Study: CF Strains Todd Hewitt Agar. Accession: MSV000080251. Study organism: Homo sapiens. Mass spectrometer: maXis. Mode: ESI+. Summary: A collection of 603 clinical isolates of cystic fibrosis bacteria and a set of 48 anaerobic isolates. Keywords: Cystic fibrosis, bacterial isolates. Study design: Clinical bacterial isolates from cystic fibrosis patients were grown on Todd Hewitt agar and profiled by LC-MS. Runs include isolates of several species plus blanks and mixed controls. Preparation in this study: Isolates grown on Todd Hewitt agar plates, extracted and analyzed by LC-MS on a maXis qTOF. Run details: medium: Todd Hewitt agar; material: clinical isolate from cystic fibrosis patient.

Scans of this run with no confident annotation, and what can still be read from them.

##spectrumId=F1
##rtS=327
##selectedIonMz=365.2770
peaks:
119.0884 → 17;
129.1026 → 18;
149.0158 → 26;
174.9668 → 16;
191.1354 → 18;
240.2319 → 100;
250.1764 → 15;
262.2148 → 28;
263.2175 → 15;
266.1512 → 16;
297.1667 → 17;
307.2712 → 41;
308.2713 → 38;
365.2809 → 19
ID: [M+Na]+ of C19H38N2O3; a weak lead is Lauramidopropyl betaine, CCCCCCCCCCCC(=O)NCCC[N+](C)(C)CC(=O)[O-] or something close to it.

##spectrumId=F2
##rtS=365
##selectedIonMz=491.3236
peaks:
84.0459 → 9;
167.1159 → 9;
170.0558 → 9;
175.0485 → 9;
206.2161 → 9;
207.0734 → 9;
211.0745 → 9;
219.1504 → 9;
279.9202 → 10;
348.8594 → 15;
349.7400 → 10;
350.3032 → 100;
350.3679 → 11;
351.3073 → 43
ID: Precursor loses C2H8NO4P to 350.3032.

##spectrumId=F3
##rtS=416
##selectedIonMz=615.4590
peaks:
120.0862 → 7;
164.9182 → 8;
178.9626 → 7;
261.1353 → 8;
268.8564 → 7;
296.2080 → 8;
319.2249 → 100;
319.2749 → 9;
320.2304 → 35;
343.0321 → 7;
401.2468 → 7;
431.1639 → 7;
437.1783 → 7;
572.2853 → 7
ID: Best ion formula, uncertain: C36H64NaO6+. The call may need more than this one scan. Estimated probability 0.59.

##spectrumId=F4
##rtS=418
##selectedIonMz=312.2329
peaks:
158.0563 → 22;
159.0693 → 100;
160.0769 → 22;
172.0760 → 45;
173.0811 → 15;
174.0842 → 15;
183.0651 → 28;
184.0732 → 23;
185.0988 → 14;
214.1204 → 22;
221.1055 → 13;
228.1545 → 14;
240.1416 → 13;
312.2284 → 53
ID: The ion is C21H30NO+. Much of the strong signal is not assigned to this ion.

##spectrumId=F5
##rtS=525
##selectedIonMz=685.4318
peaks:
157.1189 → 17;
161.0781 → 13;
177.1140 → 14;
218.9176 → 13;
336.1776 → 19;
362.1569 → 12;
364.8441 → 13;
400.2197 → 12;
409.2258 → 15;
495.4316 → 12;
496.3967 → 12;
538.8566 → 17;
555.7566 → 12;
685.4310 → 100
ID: The ion is C42H63NaO4P+. This ion alone may not settle the call.

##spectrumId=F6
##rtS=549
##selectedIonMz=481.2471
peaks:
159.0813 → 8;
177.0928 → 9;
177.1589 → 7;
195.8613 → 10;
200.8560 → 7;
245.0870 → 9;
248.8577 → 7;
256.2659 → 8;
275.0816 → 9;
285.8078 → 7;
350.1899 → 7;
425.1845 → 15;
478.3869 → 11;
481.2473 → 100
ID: Precursor loses C4H8 to 425.1845.

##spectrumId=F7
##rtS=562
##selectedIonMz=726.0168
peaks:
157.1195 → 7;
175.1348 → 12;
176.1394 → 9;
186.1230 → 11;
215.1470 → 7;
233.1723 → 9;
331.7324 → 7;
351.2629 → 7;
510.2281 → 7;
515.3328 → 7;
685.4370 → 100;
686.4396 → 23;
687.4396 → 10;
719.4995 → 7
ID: Unassigned.

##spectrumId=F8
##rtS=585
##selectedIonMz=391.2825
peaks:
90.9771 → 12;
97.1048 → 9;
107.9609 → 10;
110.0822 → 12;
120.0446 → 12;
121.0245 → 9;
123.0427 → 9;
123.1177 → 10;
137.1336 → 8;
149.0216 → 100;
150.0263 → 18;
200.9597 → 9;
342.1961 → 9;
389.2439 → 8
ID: [M+H]+ of C24H38O4; a weak lead is Diisooctyl phthalate, CC(C)CCCCCOC(=O)c1ccccc1C(=O)OCCCCCC(C)C or something close to it. Likely class: Benzene and substituted derivatives. Estimated probability 0.56.
Fragment ions: 123.0427 = C7H7O2+; 123.1177 = C9H15+; 149.0216 = C8H5O3+
